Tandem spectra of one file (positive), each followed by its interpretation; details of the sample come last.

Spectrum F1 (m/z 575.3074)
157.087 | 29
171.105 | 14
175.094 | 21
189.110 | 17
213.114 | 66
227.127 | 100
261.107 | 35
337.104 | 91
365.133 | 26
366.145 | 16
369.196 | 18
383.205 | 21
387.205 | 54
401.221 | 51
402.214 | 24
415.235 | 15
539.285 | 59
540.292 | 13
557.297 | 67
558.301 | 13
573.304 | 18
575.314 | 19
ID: Ion formula probably C28H47O12+. A better scan would help confirm this. Elutes at 283 s.

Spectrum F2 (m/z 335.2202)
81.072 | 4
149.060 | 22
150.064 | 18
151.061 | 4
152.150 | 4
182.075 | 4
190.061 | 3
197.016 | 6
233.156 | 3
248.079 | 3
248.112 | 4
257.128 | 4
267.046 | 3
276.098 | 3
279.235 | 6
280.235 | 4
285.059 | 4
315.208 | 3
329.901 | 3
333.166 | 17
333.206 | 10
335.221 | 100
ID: Ion formula probably C18H32NaO4+. A better scan would help confirm this. Elutes at 284 s.

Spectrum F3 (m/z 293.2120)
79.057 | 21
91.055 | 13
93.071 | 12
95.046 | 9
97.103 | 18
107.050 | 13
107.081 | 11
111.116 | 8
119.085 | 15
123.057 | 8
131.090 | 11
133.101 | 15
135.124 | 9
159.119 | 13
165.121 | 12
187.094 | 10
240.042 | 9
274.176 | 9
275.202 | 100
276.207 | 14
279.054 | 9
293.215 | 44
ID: The ion is C18H29O3+. Elutes at 284 s.

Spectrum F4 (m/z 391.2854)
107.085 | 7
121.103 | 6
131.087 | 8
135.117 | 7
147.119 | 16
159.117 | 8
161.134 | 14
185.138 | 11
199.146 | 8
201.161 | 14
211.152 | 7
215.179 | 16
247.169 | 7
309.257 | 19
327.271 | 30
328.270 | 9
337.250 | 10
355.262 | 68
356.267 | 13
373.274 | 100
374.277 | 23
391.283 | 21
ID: The ion is C24H39O4+. A better scan would help confirm this. Elutes at 284 s.

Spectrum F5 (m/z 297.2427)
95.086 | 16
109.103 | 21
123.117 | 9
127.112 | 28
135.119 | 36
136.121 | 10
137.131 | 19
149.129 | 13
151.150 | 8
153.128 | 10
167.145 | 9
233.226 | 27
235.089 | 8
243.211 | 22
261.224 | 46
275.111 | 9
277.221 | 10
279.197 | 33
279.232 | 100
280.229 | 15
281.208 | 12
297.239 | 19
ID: The ion is C18H33O3+. Elutes at 287 s.

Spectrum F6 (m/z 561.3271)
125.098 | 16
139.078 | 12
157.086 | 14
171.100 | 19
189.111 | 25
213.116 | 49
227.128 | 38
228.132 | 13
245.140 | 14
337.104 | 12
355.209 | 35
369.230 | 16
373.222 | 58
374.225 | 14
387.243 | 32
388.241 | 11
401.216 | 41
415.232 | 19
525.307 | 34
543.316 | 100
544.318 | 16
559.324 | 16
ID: Ion formula probably C28H49O11+. A better scan would help confirm this. Elutes at 289 s.

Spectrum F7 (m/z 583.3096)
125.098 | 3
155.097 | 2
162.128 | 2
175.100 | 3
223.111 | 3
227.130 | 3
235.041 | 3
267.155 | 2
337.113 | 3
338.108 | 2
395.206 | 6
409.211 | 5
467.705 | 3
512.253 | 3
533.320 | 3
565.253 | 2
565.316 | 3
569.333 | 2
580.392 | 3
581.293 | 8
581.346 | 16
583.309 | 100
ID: The ion is C28H48NaO11+. This ion alone may not settle the call. Elutes at 289 s.

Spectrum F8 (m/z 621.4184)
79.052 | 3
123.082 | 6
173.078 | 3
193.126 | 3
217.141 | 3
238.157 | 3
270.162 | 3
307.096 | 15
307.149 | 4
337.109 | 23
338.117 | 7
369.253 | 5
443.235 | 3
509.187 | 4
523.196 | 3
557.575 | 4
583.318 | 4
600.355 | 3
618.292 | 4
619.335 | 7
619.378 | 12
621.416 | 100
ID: Ion formula probably C30H62NaO11+. This ion alone may not settle the call. Elutes at 293 s.

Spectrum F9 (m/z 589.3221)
125.098 | 10
153.091 | 19 [C9H13O2+]
157.086 | 13 [C8H13O3+]
171.101 | 26 [C9H15O3+]
189.113 | 29
193.158 | 10 [C13H21O+]
213.112 | 49 [C11H17O4+]
227.129 | 99
228.133 | 23
245.138 | 14 [C12H21O5+]
383.205 | 79 [C20H31O7+]
397.221 | 18
401.217 | 100 [C20H33O8+]
402.230 | 20
415.234 | 57 [C21H35O8+]
416.234 | 10
535.285 | 11
553.297 | 47
554.301 | 22
555.307 | 15
571.311 | 52 [C29H47O11+]
572.313 | 18
ID: Ion formula probably C29H49O12+. Elutes at 293 s.

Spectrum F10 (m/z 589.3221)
125.095 | 19 [C8H13O+]
157.085 | 10
171.102 | 13 [C9H15O3+]
189.114 | 20
213.112 | 34 [C11H17O4+]
214.117 | 6
227.129 | 82 [C12H19O4+]
245.137 | 12
383.207 | 44 [C20H31O7+]
384.209 | 7
397.222 | 25 [C21H33O7+]
398.229 | 7
401.218 | 100 [C20H33O8+]
402.219 | 29
415.232 | 54 [C21H35O8+]
416.236 | 10
535.289 | 11 [C29H43O9+]
553.301 | 41 [C29H45O10+]
554.302 | 15
571.312 | 81 [C29H47O11+]
572.317 | 23
573.327 | 5
ID: Ion formula probably C29H49O12+. Elutes at 294 s.

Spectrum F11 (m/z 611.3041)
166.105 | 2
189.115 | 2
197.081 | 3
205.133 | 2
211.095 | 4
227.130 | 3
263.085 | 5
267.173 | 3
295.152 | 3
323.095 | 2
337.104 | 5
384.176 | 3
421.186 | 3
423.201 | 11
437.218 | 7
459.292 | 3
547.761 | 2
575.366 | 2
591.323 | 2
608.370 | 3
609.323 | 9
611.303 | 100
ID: The ion is C29H48NaO12+. A better scan would help confirm this. Elutes at 295 s.

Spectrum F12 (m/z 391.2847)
121.103 | 5
125.097 | 5 [C8H13O+]
131.087 | 5
145.101 | 23 [C11H13+]
147.116 | 6 [C11H15+]
187.150 | 7
189.163 | 5
199.146 | 12
213.163 | 6 [C16H21+]
215.182 | 8
227.148 | 6
245.154 | 6 [C16H21O2+]
309.258 | 59 [C23H33+]
310.266 | 7
319.241 | 5 [C24H31+]
337.251 | 16
338.257 | 6
355.264 | 96 [C24H35O2+]
356.267 | 20
373.274 | 100 [C24H37O3+]
374.276 | 21
391.283 | 23 [precursor]
ID: Tentatively 12-Ketolithocholic acid, CC(CCC(=O)O)C1CCC2C3CCC4CC(O)CCC4(C)C3CC(=O)C12C (C24H38O4, [M+H]+). Likely class: Steroids and steroid derivatives. Confidence 0.59. Elutes at 298 s.
Candidates for C24H38O4 [M+H]+, with the chance of each: 59% 12-Ketolithocholic acid, CC(CCC(=O)O)C1CCC2C3CCC4CC(O)CCC4(C)C3CC(=O)C12C | 7% CC(CCC(=O)O)C1CCC2C3CCC4CCCCC4(C)C3C(=O)C(O)C12C | 4% 3beta-Hydroxy-11-oxo-5beta-cholan-24-oic Acid, CC(CCC(=O)O)C1CCC2C3CCC4CC(O)CCC4(C)C3C(=O)CC12C | 4% 3a,7k-chenodeoxy-cholic-acid, CC(CCC(=O)O)C1CCC2C3C(=O)CC4CC(O)CCC4(C)C3CCC12C | 4% 7beta-Hydroxy-12-oxo-5beta-cholan-24-oic Acid, CC(CCC(=O)O)C1CCC2C3C(O)CC4CCCCC4(C)C3CC(=O)C12C | 22% other

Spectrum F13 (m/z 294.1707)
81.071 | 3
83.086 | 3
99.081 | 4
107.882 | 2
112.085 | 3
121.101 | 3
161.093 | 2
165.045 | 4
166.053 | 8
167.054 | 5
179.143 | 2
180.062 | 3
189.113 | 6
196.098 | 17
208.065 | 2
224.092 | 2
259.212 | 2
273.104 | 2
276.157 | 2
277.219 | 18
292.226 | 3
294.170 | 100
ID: Fragments with one fitting formula: 121.101 C9H13+, 99.081 C6H11O+, 83.086 C6H11+. Elutes at 299 s.

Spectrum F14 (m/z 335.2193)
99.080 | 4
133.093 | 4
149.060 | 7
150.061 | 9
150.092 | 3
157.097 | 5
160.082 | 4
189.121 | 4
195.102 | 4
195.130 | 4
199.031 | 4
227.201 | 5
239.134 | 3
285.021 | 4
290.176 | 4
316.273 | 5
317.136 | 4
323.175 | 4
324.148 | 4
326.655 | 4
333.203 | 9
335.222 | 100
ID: Fragments with one fitting formula: 157.097 C7H13N2O2+. Elutes at 299 s.

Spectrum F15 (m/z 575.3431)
97.102 | 7 [C7H13+]
125.095 | 25
143.109 | 12
171.102 | 30 [C9H15O3+]
189.111 | 34
227.128 | 61 [C12H19O4+]
228.130 | 16
245.138 | 51 [C12H21O5+]
261.108 | 10
337.103 | 16
338.110 | 9
369.229 | 50
370.233 | 9
387.237 | 100 [C20H35O7+]
388.241 | 23
397.223 | 10 [C21H33O7+]
415.234 | 58 [C21H35O8+]
416.236 | 8
539.323 | 28 [C29H47O9+]
541.333 | 12
557.330 | 55
558.335 | 27
ID: Ion formula probably C29H51O11+. Elutes at 300 s.

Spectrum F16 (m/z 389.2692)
145.101 | 6 [C11H13+]
147.117 | 13 [C11H15+]
199.149 | 5 [C15H19+]
213.165 | 5 [C16H21+]
325.252 | 37 [C23H33O+]
326.256 | 9
335.236 | 5 [C24H31O+]
353.247 | 15 [C24H33O2+]
354.251 | 4
371.259 | 100 [C24H35O3+]
372.262 | 24
389.269 | 9 [precursor]
ID: Tentatively 3,12-Diketocholanic acid, CC(CCC(=O)O)C1CCC2C3CCC4CC(=O)CCC4(C)C3CC(=O)C12C or a related isomer (C24H36O4, [M+H]+). Likely class: Steroids and steroid derivatives. Confidence 0.51. Elutes at 300 s.
Candidates for C24H36O4 [M+H]+, with the chance of each: 32% 3,12-Diketocholanic acid, CC(CCC(=O)O)C1CCC2C3CCC4CC(=O)CCC4(C)C3CC(=O)C12C | 5% 7,12-Dioxo-5beta-cholan-24-oic acid, CC(CCC(=O)O)C1CCC2C3C(=O)CC4CCCCC4(C)C3CC(=O)C12C | 63% other

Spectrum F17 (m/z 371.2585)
145.028 | 12 [C9H5O2+]
145.101 | 14 [C11H13+]
147.117 | 48 [C11H15+]
149.059 | 11
159.122 | 10
161.132 | 7 [C12H17+]
177.054 | 33 [C10H9O3+]
178.060 | 8
199.150 | 11
211.147 | 7
213.167 | 8
214.170 | 7
219.068 | 8
225.094 | 10
285.111 | 22
307.245 | 11
325.253 | 88 [C23H33O+]
326.255 | 16
335.240 | 15
353.249 | 38 [C24H33O2+]
369.135 | 25
371.259 | 100 [precursor]
ID: The ion is C24H35O3+. A better scan would help confirm this. Confidence 0.97. Elutes at 300 s.

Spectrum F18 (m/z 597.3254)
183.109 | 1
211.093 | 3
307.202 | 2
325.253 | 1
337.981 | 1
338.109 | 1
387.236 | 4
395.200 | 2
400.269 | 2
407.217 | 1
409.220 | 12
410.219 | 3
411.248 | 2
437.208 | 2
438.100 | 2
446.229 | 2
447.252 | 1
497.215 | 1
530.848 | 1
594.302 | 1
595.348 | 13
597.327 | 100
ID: The ion is C29H50NaO11+. A better scan would help confirm this. Elutes at 301 s.

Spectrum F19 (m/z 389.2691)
145.101 | 5 [C11H13+]
147.118 | 10 [C11H15+]
199.148 | 5 [C15H19+]
213.164 | 4 [C16H21+]
325.253 | 37 [C23H33O+]
326.257 | 7
335.240 | 6
353.248 | 16 [C24H33O2+]
371.259 | 100 [C24H35O3+]
372.263 | 23
389.267 | 7 [precursor]
ID: Tentatively 3,12-Diketocholanic acid, CC(CCC(=O)O)C1CCC2C3CCC4CC(=O)CCC4(C)C3CC(=O)C12C or a related isomer (C24H36O4, [M+H]+). Likely class: Steroids and steroid derivatives. Confidence 0.51. Elutes at 301 s.
Candidates for C24H36O4 [M+H]+, with the chance of each: 32% 3,12-Diketocholanic acid, CC(CCC(=O)O)C1CCC2C3CCC4CC(=O)CCC4(C)C3CC(=O)C12C | 5% 7,12-Dioxo-5beta-cholan-24-oic acid, CC(CCC(=O)O)C1CCC2C3C(=O)CC4CCCCC4(C)C3CC(=O)C12C | 63% other

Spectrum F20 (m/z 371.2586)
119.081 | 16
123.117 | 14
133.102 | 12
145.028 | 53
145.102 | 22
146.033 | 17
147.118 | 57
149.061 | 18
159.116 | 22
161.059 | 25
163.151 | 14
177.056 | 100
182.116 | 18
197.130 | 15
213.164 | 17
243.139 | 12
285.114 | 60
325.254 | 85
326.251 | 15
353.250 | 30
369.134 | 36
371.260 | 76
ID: The ion is C24H35O3+. A better scan would help confirm this. Elutes at 301 s.

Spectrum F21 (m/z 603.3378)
125.095 | 19
153.092 | 8
171.100 | 12
189.112 | 18 [C9H17O4+]
227.101 | 5
227.128 | 100 [C12H19O4+]
228.133 | 12
245.136 | 13
261.112 | 4 [C15H17O4+]
379.214 | 6
397.224 | 61 [C21H33O7+]
398.225 | 14
415.232 | 95 [C21H35O8+]
416.240 | 20 [C21H36O8+•]
549.303 | 7
550.313 | 6
567.315 | 27 [C30H47O10+]
568.319 | 13
585.330 | 40 [C30H49O11+]
586.330 | 14
ID: Ion formula probably C30H51O12+. Elutes at 304 s.

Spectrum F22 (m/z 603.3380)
125.096 | 13 [C8H13O+]
153.092 | 7 [C9H13O2+]
171.102 | 10 [C9H15O3+]
189.114 | 19
227.128 | 60 [C12H19O4+]
228.131 | 9
245.138 | 4 [C12H21O5+]
379.211 | 5 [C21H31O6+]
397.223 | 47 [C21H33O7+]
398.224 | 12
415.233 | 100 [C21H35O8+]
416.236 | 23
567.316 | 30 [C30H47O10+]
568.320 | 9
585.326 | 33 [C30H49O11+]
586.332 | 12
ID: Ion formula probably C30H51O12+. Elutes at 305 s.

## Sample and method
Species: Homo sapiens
Instrument: maXis
Material: feces
Dataset: Danone fermentation study
